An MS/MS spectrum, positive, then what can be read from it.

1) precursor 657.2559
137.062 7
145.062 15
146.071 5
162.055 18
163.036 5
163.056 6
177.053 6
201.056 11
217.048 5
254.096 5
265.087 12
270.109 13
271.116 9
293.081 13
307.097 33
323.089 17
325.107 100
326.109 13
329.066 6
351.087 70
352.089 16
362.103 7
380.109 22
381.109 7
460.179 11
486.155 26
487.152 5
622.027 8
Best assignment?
Best ion formula, uncertain: C34H41O13+. Observed at 162 s.

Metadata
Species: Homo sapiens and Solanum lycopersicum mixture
Mass spectrometer: maXis
Serum percent: 0
Extract: 70/30 methanol/water, SPE Oasis HLB
Material: mixture of human serum (NIST SRM 1950), human fecal extracts and tomato seedling extract
Title: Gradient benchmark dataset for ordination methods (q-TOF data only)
